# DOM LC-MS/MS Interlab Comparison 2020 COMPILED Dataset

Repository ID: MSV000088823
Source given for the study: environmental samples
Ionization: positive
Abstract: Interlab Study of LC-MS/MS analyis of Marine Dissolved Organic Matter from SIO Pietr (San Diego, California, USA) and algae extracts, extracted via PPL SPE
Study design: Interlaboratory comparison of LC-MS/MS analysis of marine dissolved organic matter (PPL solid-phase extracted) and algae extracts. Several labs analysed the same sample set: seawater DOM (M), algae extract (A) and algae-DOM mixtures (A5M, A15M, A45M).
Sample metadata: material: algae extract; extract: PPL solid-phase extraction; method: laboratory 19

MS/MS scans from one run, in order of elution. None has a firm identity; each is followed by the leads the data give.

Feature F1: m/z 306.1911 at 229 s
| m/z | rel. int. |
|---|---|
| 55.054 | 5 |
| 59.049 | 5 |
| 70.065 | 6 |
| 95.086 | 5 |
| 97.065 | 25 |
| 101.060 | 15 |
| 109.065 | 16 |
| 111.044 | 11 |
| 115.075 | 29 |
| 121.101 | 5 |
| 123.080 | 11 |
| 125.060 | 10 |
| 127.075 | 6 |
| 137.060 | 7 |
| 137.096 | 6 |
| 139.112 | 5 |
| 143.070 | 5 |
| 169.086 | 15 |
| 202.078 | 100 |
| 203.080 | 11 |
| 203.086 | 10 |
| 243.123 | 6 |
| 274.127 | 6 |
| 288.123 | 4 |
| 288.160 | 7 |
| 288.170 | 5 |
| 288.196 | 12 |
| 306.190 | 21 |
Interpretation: Ion formula probably C14H28NO6+. This spectrum alone may not be enough to confirm it.

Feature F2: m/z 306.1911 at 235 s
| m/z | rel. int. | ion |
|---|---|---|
| 70.065 | 19 |  |
| 95.085 | 18 | C7H11+ |
| 97.065 | 90 | C6H9O+ |
| 99.044 | 20 | C5H7O2+ |
| 99.080 | 18 | C6H11O+ |
| 101.060 | 40 | C5H9O2+ |
| 109.065 | 56 | C7H9O+ (C7H19NO5 lost) |
| 111.044 | 26 | C6H7O2+ (C8H21NO4 lost) |
| 115.075 | 100 | C6H11O2+ (C8H17NO4 lost) |
| 121.101 | 29 |  |
| 123.080 | 44 |  |
| 125.060 | 47 | C7H9O2+ (C7H19NO4 lost) |
| 127.075 | 38 | C7H11O2+ (C7H17NO4 lost) |
| 137.060 | 21 | C8H9O2+ (C6H19NO4 lost) |
| 137.096 | 20 |  |
| 139.112 | 22 | C9H15O+ (C5H13NO5 lost) |
| 147.092 | 41 |  |
| 165.091 | 18 | C10H13O2+ (C4H15NO4 lost) |
| 169.086 | 71 |  |
| 187.096 | 17 | C9H15O4+ (C5H13NO2 lost) |
| 202.078 | 70 |  |
| 246.076 | 19 |  |
| 260.092 | 58 |  |
| 262.180 | 17 |  |
| 288.123 | 31 |  |
| 288.160 | 50 |  |
| 288.196 | 47 |  |
| 306.189 | 69 | C14H28NO6+ (precursor) |
Interpretation: Ion formula probably C14H28NO6+. This spectrum alone may not be enough to confirm it.

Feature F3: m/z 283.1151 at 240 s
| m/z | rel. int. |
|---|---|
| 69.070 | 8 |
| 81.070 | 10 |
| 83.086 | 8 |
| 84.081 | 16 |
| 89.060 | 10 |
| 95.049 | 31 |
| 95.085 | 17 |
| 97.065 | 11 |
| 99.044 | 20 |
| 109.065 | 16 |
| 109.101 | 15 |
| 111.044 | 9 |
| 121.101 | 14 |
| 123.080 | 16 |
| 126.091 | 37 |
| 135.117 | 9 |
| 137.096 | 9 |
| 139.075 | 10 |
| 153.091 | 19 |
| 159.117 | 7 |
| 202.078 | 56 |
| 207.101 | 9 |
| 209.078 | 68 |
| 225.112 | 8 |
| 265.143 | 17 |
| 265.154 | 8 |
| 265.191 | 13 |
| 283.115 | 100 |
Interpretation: Small ions: 159.117 C12H15+, 153.091 C9H13O2+, 139.075 C8H11O2+, 126.091 C7H12NO+, 111.044 C6H7O2+, 109.101 C8H13+, 109.065 C7H9O+, 99.044 C5H7O2+, 97.065 C6H9O+, 95.085 C7H11+, 95.049 C6H7O+, 89.060 C4H9O2+, 84.081 C5H10N+, 83.086 C6H11+, 81.070 C6H9+, 69.070 C5H9+.

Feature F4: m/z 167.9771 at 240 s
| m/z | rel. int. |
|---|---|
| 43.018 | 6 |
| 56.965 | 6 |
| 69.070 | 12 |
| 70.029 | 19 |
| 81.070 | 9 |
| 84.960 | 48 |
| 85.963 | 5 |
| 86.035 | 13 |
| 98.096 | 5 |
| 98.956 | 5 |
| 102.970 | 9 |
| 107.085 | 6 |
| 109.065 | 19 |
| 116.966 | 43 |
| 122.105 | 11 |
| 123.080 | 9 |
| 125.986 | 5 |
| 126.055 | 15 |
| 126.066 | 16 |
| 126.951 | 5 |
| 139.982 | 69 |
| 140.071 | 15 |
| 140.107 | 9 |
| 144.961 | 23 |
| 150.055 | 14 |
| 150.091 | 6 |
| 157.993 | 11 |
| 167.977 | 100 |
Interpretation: Precursor loses CO to 139.982.

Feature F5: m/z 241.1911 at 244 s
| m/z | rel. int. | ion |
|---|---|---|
| 83.085 | 2 | C6H11+ (C7H14N2O2 lost) |
| 93.070 | 2 | C7H9+ (C6H16N2O2 lost) |
| 95.086 | 3 | C7H11+ (C6H14N2O2 lost) |
| 97.065 | 2 | C6H9O+ (C7H16N2O lost) |
| 101.107 | 2 | C5H13N2+ (C8H12O2 lost) |
| 107.085 | 2 | C8H11+ (C5H14N2O2 lost) |
| 109.101 | 2 | C8H13+ (C5H12N2O2 lost) |
| 111.080 | 3 | C7H11O+ (C6H14N2O lost) |
| 113.060 | 2 | C6H9O2+ (C7H16N2 lost) |
| 121.101 | 3 |  |
| 123.080 | 4 |  |
| 137.096 | 2 |  |
| 139.075 | 2 | C8H11O2+ (C5H14N2 lost) |
| 153.091 | 2 | C9H13O2+ (C4H12N2 lost) |
| 163.075 | 2 |  |
| 163.112 | 3 | C11H15O+ (C2H10N2O lost) |
| 181.086 | 2 |  |
| 183.102 | 2 |  |
| 192.138 | 3 | C12H18NO+ (CH7NO lost) |
| 194.943 | 2 |  |
| 198.103 | 3 |  |
| 202.078 | 11 |  |
| 205.122 | 3 |  |
| 214.097 | 10 |  |
| 217.959 | 3 |  |
| 223.133 | 3 |  |
| 223.181 | 6 | C13H23N2O+ (H2O lost) |
| 241.191 | 100 | C13H25N2O2+ (precursor) |
Interpretation: Ion formula probably C13H25N2O2+. This scan alone may not settle the call.

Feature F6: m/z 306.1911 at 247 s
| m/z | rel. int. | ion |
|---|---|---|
| 59.049 | 8 | C3H7O+ |
| 69.070 | 9 | C5H9+ |
| 88.039 | 15 |  |
| 95.086 | 10 | C7H11+ |
| 97.065 | 34 | C6H9O+ |
| 101.060 | 18 | C5H9O2+ |
| 109.065 | 23 | C7H9O+ (C7H19NO5 lost) |
| 109.101 | 7 | C8H13+ (C6H15NO6 lost) |
| 111.044 | 11 | C6H7O2+ (C8H21NO4 lost) |
| 111.080 | 9 | C7H11O+ (C7H17NO5 lost) |
| 113.060 | 7 | C6H9O2+ (C8H19NO4 lost) |
| 114.055 | 8 |  |
| 115.075 | 27 | C6H11O2+ (C8H17NO4 lost) |
| 121.101 | 9 |  |
| 123.080 | 21 |  |
| 125.060 | 13 | C7H9O2+ (C7H19NO4 lost) |
| 127.075 | 14 | C7H11O2+ (C7H17NO4 lost) |
| 137.060 | 8 | C8H9O2+ (C6H19NO4 lost) |
| 139.112 | 12 | C9H15O+ (C5H13NO5 lost) |
| 143.070 | 7 | C7H11O3+ (C7H17NO3 lost) |
| 169.086 | 30 |  |
| 202.078 | 100 |  |
| 203.081 | 12 |  |
| 203.086 | 7 |  |
| 279.051 | 9 |  |
| 288.123 | 10 |  |
| 288.159 | 9 |  |
| 288.196 | 37 |  |
Interpretation: Ion formula probably C14H28NO6+. This spectrum alone may not be enough to confirm it.

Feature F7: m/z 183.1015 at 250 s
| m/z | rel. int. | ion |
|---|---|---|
| 43.018 | 11 | C2H3O+ (C8H12O2 lost) |
| 67.054 | 6 | C5H7+ (C5H8O3 lost) |
| 71.049 | 5 | C4H7O+ (C6H8O2 lost) |
| 81.070 | 7 | C6H9+ (C4H6O3 lost) |
| 93.070 | 7 | C7H9+ (C3H6O3 lost) |
| 95.085 | 48 | C7H11+ (C3H4O3 lost) |
| 97.065 | 6 | C6H9O+ (C4H6O2 lost) |
| 97.969 | 13 |  |
| 99.044 | 7 | C5H7O2+ (C5H8O lost) |
| 105.070 | 9 | C8H9+ (C2H6O3 lost) |
| 109.065 | 10 | C7H9O+ (C3H6O2 lost) |
| 109.101 | 12 | C8H13+ (C2H2O3 lost) |
| 113.060 | 11 | C6H9O2+ (C4H6O lost) |
| 113.964 | 82 |  |
| 119.085 | 14 | C9H11+ (CH2O2 + H2O lost) |
| 121.101 | 6 |  |
| 123.080 | 100 |  |
| 123.117 | 4 |  |
| 125.060 | 13 | C7H9O2+ (C3H6O lost) |
| 131.974 | 24 |  |
| 137.096 | 32 |  |
| 141.959 | 27 |  |
| 147.080 | 9 | C10H11O+ (2 H2O lost) |
| 151.075 | 22 | C9H11O2+ (CH4O lost) |
| 154.990 | 11 |  |
| 159.969 | 23 |  |
| 165.091 | 30 | C10H13O2+ (H2O lost) |
| 183.102 | 44 | C10H15O3+ (precursor) |
Interpretation: Likely formula C10H14O3 ([M+H]+, ion C10H15O3+).

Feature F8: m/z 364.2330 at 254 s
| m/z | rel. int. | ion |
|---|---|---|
| 59.049 | 7 | C3H7O+ |
| 81.070 | 4 | C6H9+ |
| 85.028 | 9 | C4H5O2+ |
| 95.086 | 6 | C7H11+ |
| 97.065 | 29 | C6H9O+ |
| 99.044 | 9 | C5H7O2+ |
| 101.060 | 24 | C5H9O2+ |
| 103.039 | 6 | C4H7O3+ |
| 109.065 | 15 | C7H9O+ |
| 111.044 | 9 | C6H7O2+ |
| 111.080 | 4 | C7H11O+ |
| 113.060 | 8 | C6H9O2+ |
| 115.075 | 30 | C6H11O2+ |
| 116.070 | 5 |  |
| 123.080 | 15 |  |
| 125.060 | 7 | C7H9O2+ |
| 127.075 | 5 | C7H11O2+ |
| 145.050 | 12 | C6H9O4+ |
| 169.086 | 16 | C9H13O3+ (C8H21NO4 lost) |
| 202.078 | 100 |  |
| 203.081 | 10 |  |
| 203.086 | 9 |  |
| 203.091 | 5 | C9H15O5+ (C8H19NO2 lost) |
| 341.879 | 6 |  |
| 346.165 | 7 |  |
| 346.201 | 8 |  |
| 359.889 | 5 |  |
| 364.233 | 11 | C17H34NO7+ (precursor) |
Interpretation: Ion formula probably C17H34NO7+.

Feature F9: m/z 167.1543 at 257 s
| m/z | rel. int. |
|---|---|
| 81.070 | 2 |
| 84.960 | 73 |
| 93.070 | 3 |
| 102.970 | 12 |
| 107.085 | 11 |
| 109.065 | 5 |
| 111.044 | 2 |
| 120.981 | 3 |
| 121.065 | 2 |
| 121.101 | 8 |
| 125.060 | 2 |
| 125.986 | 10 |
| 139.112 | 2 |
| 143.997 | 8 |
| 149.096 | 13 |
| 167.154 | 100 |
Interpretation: Ion formula probably C10H19N2+. Another ion of the same compound would help confirm this.

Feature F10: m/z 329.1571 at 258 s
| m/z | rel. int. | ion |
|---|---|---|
| 80.023 | 13 |  |
| 83.010 | 5 | C2H4NaO2+ |
| 95.047 | 8 | C4H8NaO+ |
| 97.065 | 4 | C6H9O+ |
| 98.984 | 32 |  |
| 101.060 | 3 | C5H9O2+ |
| 109.065 | 4 | C7H9O+ |
| 109.101 | 3 | C8H13+ |
| 123.042 | 40 | C5H8NaO2+ |
| 123.081 | 3 |  |
| 125.021 | 8 | C4H6NaO3+ |
| 137.057 | 25 | C6H10NaO2+ (C8H16O5 lost) |
| 138.065 | 12 |  |
| 140.034 | 5 |  |
| 165.052 | 5 | C7H10NaO3+ (C7H16O4 lost) |
| 174.992 | 4 |  |
| 181.084 | 33 | C8H14NaO3+ (C6H12O4 lost) |
| 182.045 | 3 |  |
| 183.063 | 42 | C7H12NaO4+ (C7H14O3 lost) |
| 195.100 | 4 | C9H16NaO3+ (C5H10O4 lost) |
| 197.079 | 59 | C8H14NaO4+ (C6H12O3 lost) |
| 202.078 | 17 |  |
| 203.081 | 3 |  |
| 223.094 | 3 | C10H16NaO4+ (C4H10O3 lost) |
| 237.110 | 4 | C11H18NaO4+ (C3H8O3 lost) |
| 239.089 | 3 | C10H16NaO5+ (C4H10O2 lost) |
| 255.120 | 35 | C11H20NaO5+ (C3H6O2 lost) |
| 329.158 | 100 | C14H26NaO7+ (precursor) |
Interpretation: Likely formula C14H26O7 ([M+Na]+, ion C14H26NaO7+).

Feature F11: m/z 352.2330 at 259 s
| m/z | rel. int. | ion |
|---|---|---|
| 55.054 | 14 | C4H7+ |
| 57.034 | 12 | C3H5O+ |
| 59.049 | 23 | C3H7O+ |
| 69.070 | 16 | C5H9+ |
| 71.049 | 14 | C4H7O+ |
| 81.070 | 15 | C6H9+ |
| 85.028 | 11 | C4H5O2+ |
| 85.065 | 11 | C5H9O+ |
| 93.070 | 10 | C7H9+ |
| 95.085 | 38 | C7H11+ |
| 97.065 | 86 | C6H9O+ |
| 99.044 | 35 | C5H7O2+ |
| 101.060 | 66 | C5H9O2+ |
| 109.065 | 11 | C7H9O+ |
| 111.080 | 19 | C7H11O+ |
| 113.060 | 68 | C6H9O2+ |
| 115.075 | 14 | C6H11O2+ |
| 123.080 | 29 |  |
| 125.060 | 10 | C7H9O2+ |
| 131.070 | 54 | C6H11O3+ |
| 137.096 | 11 |  |
| 153.041 | 11 |  |
| 155.107 | 10 | C9H15O2+ (C7H19NO5 lost) |
| 202.078 | 100 |  |
| 203.080 | 12 |  |
| 203.086 | 10 |  |
| 334.237 | 11 |  |
| 352.233 | 16 | C16H34NO7+ (precursor) |
Interpretation: Likely formula C16H30O7 ([M+NH4]+, ion C16H34NO7+).

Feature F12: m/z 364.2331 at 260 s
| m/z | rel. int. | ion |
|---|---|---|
| 59.049 | 13 | C3H7O+ |
| 85.028 | 23 | C4H5O2+ |
| 86.096 | 7 |  |
| 95.085 | 7 | C7H11+ |
| 97.065 | 48 | C6H9O+ |
| 99.044 | 14 | C5H7O2+ |
| 99.080 | 7 | C6H11O+ |
| 101.060 | 53 | C5H9O2+ |
| 105.070 | 9 | C8H9+ |
| 107.086 | 9 | C8H11+ |
| 109.065 | 20 | C7H9O+ |
| 111.044 | 20 | C6H7O2+ |
| 113.060 | 9 | C6H9O2+ |
| 115.075 | 38 | C6H11O2+ |
| 123.080 | 27 |  |
| 125.060 | 16 | C7H9O2+ |
| 127.075 | 7 | C7H11O2+ |
| 141.091 | 8 | C8H13O2+ |
| 145.050 | 28 | C6H9O4+ |
| 157.086 | 8 | C8H13O3+ |
| 169.086 | 28 | C9H13O3+ (C8H21NO4 lost) |
| 202.078 | 100 |  |
| 203.086 | 9 |  |
| 203.091 | 13 | C9H15O5+ (C8H19NO2 lost) |
| 346.202 | 13 |  |
| 346.238 | 8 |  |
| 359.889 | 7 |  |
| 364.235 | 38 | C17H34NO7+ (precursor) |
Interpretation: Ion formula probably C17H34NO7+.

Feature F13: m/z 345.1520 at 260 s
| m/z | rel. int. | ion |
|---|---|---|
| 86.096 | 3 |  |
| 109.065 | 4 |  |
| 115.075 | 3 |  |
| 123.042 | 100 | C5H8NaO2+ |
| 125.021 | 5 | C4H6NaO3+ |
| 137.057 | 54 | C6H10NaO2+ |
| 165.052 | 7 | C7H10NaO3+ (C7H16O5 lost) |
| 179.068 | 18 | C8H12NaO3+ (C6H14O5 lost) |
| 183.063 | 4 | C7H12NaO4+ (C7H14O4 lost) |
| 197.078 | 66 | C8H14NaO4+ (C6H12O4 lost) |
| 202.078 | 41 |  |
| 203.081 | 4 |  |
| 211.094 | 7 | C9H16NaO4+ (C5H10O4 lost) |
| 271.095 | 3 |  |
| 271.115 | 41 | C11H20NaO6+ (C3H6O2 lost) |
| 345.152 | 49 | C14H26NaO8+ (precursor) |
Interpretation: Likely formula C14H26O8 ([M+Na]+, ion C14H26NaO8+).

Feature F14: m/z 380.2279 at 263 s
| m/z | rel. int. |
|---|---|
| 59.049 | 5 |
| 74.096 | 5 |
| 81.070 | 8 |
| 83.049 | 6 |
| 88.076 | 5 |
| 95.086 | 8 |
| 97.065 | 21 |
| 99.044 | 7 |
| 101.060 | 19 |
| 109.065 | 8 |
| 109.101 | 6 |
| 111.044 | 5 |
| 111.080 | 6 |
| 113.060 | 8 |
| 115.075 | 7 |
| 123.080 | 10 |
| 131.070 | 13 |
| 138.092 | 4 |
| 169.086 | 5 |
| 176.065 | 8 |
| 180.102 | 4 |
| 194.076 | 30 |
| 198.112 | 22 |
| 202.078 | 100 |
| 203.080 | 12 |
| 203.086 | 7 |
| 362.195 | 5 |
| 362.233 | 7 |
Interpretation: Ion formula C17H34NO8+; adduct and structure open.

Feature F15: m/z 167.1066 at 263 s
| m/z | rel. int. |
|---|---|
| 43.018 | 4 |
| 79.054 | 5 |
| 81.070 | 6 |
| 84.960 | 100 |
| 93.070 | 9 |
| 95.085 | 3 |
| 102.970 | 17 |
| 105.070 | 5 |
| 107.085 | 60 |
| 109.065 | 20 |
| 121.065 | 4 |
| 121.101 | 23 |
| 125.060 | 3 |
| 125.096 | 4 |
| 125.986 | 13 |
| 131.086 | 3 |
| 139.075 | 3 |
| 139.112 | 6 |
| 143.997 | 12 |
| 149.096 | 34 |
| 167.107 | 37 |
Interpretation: Ion formula C10H15O2+; adduct and structure open.

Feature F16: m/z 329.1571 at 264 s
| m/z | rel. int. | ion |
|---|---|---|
| 80.023 | 9 |  |
| 83.010 | 4 | C2H4NaO2+ |
| 95.047 | 9 | C4H8NaO+ |
| 97.065 | 3 | C6H9O+ |
| 98.984 | 28 |  |
| 123.042 | 31 | C5H8NaO2+ |
| 123.080 | 3 |  |
| 125.021 | 5 | C4H6NaO3+ |
| 137.057 | 27 | C6H10NaO2+ (C8H16O5 lost) |
| 137.096 | 4 |  |
| 138.065 | 10 |  |
| 165.052 | 5 | C7H10NaO3+ (C7H16O4 lost) |
| 174.992 | 5 |  |
| 181.083 | 28 | C8H14NaO3+ (C6H12O4 lost) |
| 183.063 | 33 | C7H12NaO4+ (C7H14O3 lost) |
| 195.099 | 3 | C9H16NaO3+ (C5H10O4 lost) |
| 197.078 | 42 | C8H14NaO4+ (C6H12O3 lost) |
| 197.117 | 3 | C11H17O3+ (C3H9NaO4 lost) |
| 198.149 | 3 |  |
| 202.078 | 29 |  |
| 203.081 | 4 |  |
| 203.086 | 3 |  |
| 212.164 | 11 |  |
| 223.094 | 3 | C10H16NaO4+ (C4H10O3 lost) |
| 239.089 | 4 | C10H16NaO5+ (C4H10O2 lost) |
| 255.120 | 44 | C11H20NaO5+ (C3H6O2 lost) |
| 258.170 | 13 |  |
| 329.157 | 100 | C14H26NaO7+ (precursor) |
Interpretation: Likely formula C14H26O7 ([M+Na]+, ion C14H26NaO7+).

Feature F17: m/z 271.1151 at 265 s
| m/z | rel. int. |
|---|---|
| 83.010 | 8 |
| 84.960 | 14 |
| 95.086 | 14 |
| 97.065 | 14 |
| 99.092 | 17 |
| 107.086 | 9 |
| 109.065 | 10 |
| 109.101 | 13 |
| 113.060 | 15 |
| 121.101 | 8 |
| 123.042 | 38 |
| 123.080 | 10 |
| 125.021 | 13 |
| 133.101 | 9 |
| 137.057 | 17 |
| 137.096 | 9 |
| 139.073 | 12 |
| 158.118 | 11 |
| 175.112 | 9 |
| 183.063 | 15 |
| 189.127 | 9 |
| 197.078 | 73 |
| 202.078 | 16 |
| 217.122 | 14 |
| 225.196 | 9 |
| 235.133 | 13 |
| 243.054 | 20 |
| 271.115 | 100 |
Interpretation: Precursor loses C5H8O4 to 139.073. Small ions: 133.101 C10H13+, 113.060 C6H9O2+, 109.101 C8H13+, 109.065 C7H9O+, 107.086 C8H11+, 99.092 C5H11N2+, 97.065 C6H9O+, 95.086 C7H11+. Formula candidates: C9H15N6O4+ (72% of fragment height).

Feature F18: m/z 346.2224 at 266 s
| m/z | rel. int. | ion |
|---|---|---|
| 85.065 | 10 | C5H9O+ |
| 95.086 | 7 | C7H11+ |
| 97.065 | 9 | C6H9O+ |
| 99.044 | 35 | C5H7O2+ |
| 101.060 | 17 | C5H9O2+ |
| 107.086 | 7 | C8H11+ |
| 109.065 | 8 | C7H9O+ |
| 121.101 | 30 |  |
| 123.042 | 20 |  |
| 123.080 | 14 |  |
| 124.045 | 9 |  |
| 125.060 | 9 | C7H9O2+ |
| 137.057 | 10 |  |
| 137.096 | 7 |  |
| 165.091 | 11 | C10H13O2+ (C7H19NO4 lost) |
| 167.107 | 10 | C10H15O2+ (C7H17NO4 lost) |
| 183.102 | 18 | C10H15O3+ (C7H17NO3 lost) |
| 198.082 | 12 |  |
| 202.078 | 23 |  |
| 207.102 | 8 |  |
| 247.133 | 12 | C15H19O3+ (C2H13NO3 lost) |
| 265.143 | 100 | C15H21O4+ (C2H11NO2 lost) |
| 272.119 | 13 |  |
| 283.154 | 15 | C15H23O5+ (C2H9NO lost) |
| 285.124 | 7 |  |
| 328.191 | 8 |  |
| 328.248 | 13 |  |
| 346.223 | 8 | C17H32NO6+ (precursor) |
Interpretation: Likely formula C17H28O6 ([M+NH4]+, ion C17H32NO6+).

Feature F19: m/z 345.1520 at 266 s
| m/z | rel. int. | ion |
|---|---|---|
| 97.065 | 5 | C6H9O+ |
| 101.060 | 4 | C5H9O2+ |
| 102.091 | 4 |  |
| 109.065 | 3 |  |
| 123.042 | 100 | C5H8NaO2+ |
| 123.081 | 4 |  |
| 137.057 | 56 | C6H10NaO2+ |
| 165.052 | 7 | C7H10NaO3+ (C7H16O5 lost) |
| 179.068 | 17 | C8H12NaO3+ (C6H14O5 lost) |
| 181.084 | 4 |  |
| 183.063 | 5 | C7H12NaO4+ (C7H14O4 lost) |
| 197.079 | 64 | C8H14NaO4+ (C6H12O4 lost) |
| 202.078 | 9 |  |
| 211.095 | 5 | C9H16NaO4+ (C5H10O4 lost) |
| 232.929 | 4 |  |
| 239.089 | 3 |  |
| 271.115 | 39 | C11H20NaO6+ (C3H6O2 lost) |
| 345.153 | 49 | C14H26NaO8+ (precursor) |
Interpretation: Likely formula C14H26O8 ([M+Na]+, ion C14H26NaO8+).
